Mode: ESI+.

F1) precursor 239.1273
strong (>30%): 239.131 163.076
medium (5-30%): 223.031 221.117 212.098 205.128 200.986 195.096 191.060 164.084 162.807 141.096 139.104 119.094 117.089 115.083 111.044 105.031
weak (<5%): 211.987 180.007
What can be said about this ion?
C13H19O4+; most likely C13H18O4 as [M+H]+. No structure assigned. Observed at 204 s.

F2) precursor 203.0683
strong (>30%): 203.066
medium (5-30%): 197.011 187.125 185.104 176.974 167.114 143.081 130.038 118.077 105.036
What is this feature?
The ion is C10H12NaO3+. Another ion of the same compound would help confirm this. Observed at 205 s.

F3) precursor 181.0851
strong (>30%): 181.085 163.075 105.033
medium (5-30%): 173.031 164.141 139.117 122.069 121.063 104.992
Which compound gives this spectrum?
C10H13O3+; most likely C10H12O3 as [M+H]+. No structure assigned. Estimated probability 0.76. Observed at 206 s.
Fragment ions: 181.085 = C10H13O3+ (precursor); 163.075 = C10H11O2+ (H2O lost); 105.033 = C7H5O+ (C3H8O2 lost)
Structure candidates for C10H12O3 [M+H]+, most likely first: 2-hydroxypropyl benzoate, CC(O)COC(=O)c1ccccc1 (42%); (4-Acetylphenyl)-1,2-ethanediol, CC(=O)c1ccc(C(O)CO)cc1 (6%); 1-(3,4-dimethoxyphenyl)ethenol, C=C(O)c1ccc(OC)c(OC)c1 (5%); other (47%)

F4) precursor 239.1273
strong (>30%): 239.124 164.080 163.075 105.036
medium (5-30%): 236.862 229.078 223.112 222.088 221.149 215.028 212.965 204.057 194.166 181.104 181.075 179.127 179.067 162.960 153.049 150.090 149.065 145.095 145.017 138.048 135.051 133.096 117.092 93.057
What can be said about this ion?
C13H19O4+; most likely C13H18O4 as [M+H]+. No structure assigned. Much of the strong signal is not assigned to this ion. Observed at 206 s.

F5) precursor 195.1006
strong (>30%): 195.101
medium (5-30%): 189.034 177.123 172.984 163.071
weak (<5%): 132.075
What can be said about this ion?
Ion formula probably C11H15O3+. A better scan would help confirm this. Observed at 206 s.

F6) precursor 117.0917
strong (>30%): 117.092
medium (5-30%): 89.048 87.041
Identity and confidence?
The ion is C6H13O2+. A better scan would help confirm this. Observed at 207 s.

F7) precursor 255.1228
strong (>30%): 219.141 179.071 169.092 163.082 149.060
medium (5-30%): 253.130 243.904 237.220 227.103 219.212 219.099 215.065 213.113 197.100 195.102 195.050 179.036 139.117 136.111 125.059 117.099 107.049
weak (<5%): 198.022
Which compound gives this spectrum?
Ion formula probably C13H19O5+. A better scan would help confirm this. Observed at 207 s.

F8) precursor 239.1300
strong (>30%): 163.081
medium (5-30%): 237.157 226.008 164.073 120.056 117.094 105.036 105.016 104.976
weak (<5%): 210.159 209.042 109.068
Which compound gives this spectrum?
Ion formula probably C13H19O4+. A better scan would help confirm this. Much of the strong signal is not assigned to this ion. Observed at 208 s.

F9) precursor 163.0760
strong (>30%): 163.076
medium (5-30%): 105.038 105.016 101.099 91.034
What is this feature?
The ion is C10H11O2+. A better scan would help confirm this. Observed at 209 s.

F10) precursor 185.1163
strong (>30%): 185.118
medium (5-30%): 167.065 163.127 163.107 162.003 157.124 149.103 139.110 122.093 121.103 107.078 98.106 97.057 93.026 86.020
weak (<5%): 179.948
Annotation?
The ion is C10H17O3+. A better scan would help confirm this. Observed at 210 s.

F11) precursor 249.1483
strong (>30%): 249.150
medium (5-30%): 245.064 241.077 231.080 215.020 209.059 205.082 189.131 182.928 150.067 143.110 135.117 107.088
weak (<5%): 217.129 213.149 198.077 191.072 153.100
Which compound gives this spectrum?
The ion is C15H21O3+. A better scan would help confirm this. Observed at 210 s.

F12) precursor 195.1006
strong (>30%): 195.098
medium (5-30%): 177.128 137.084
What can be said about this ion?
The ion is C9H16NaO3+. Another ion of the same compound would help confirm this. Observed at 210 s.

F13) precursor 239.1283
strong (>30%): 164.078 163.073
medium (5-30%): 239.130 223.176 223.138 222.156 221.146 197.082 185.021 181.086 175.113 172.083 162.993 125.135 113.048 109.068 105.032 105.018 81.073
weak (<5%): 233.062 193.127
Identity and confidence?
The ion is C13H19O4+. A better scan would help confirm this. Much of the strong signal is not assigned to this ion. Observed at 211 s.

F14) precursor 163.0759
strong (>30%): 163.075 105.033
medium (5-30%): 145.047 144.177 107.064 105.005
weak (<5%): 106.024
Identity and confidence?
Ion formula probably C10H11O2+. Estimated probability 0.66. Observed at 212 s.
Fragment ions: 163.075 = C10H11O2+ (precursor); 105.033 = C7H5O+ (C3H6O lost)
Structure candidates for C10H10O2 [M+H]+, most likely first: Benzoylacetone, CC(=O)CC(=O)c1ccccc1 (30%); Allyl benzoate, C=CCOC(=O)c1ccccc1 (6%); [6-(2-methoxyethenyl)cyclohexa-2,4-dien-1-ylidene]methanone, COC=CC1C=CC=CC1=C=O (3%); other (61%)

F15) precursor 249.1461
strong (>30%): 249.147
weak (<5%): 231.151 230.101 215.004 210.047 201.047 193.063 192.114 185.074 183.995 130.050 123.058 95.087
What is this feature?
Ion formula probably C15H21O3+. A better scan would help confirm this. Observed at 212 s.

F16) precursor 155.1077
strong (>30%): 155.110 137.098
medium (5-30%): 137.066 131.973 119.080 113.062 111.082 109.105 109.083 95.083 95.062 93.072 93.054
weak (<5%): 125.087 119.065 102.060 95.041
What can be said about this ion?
Losses from the precursor: H2O to 137.098, C3H6 to 113.062. Observed at 212 s.

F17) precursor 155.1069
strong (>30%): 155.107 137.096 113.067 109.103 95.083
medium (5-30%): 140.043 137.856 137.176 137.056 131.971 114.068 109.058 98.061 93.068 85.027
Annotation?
C9H15O2+; most likely C9H14O2 as [M+H]+. No structure assigned. Observed at 213 s.

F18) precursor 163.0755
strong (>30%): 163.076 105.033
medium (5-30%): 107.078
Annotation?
Ion formula probably C10H11O2+. Estimated probability 0.82. Observed at 213 s.
Fragment ions: 163.076 = C10H11O2+ (precursor); 105.033 = C7H5O+ (C3H6O lost)
Structure candidates, most likely first: Benzoylacetone, CC(=O)CC(=O)c1ccccc1 as [M+H]+ (25%); Allyl benzoate, C=CCOC(=O)c1ccccc1 as [M+H]+ (15%); 3-hydroxypropyl benzoate, O=C(OCCCO)c1ccccc1 as [M+H-H2O]+ (4%); other (56%)

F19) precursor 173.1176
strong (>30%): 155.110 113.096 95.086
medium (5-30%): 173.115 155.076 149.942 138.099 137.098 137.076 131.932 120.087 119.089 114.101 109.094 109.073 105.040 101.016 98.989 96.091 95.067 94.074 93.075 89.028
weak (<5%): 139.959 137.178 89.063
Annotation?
The ion is C9H17O3+. A better scan would help confirm this. Estimated probability 0.97. Observed at 213 s.
Fragment ions: 173.115 = C9H17O3+ (precursor); 137.098 = C9H13O+ (2 H2O lost); 113.096 = C7H13O+ (C2H4O2 lost); 95.086 = C7H11+ (C2H6O3 lost)

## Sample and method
Sample origin: Homo sapiens
MS platform: maXis
Preparation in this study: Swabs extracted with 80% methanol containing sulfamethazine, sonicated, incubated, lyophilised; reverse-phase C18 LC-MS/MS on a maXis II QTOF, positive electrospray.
Clinical group: deceased
Method: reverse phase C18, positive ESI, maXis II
Treatment: decomposition of donor body outdoors
Extract: 80% methanol
Material: skin swab
Data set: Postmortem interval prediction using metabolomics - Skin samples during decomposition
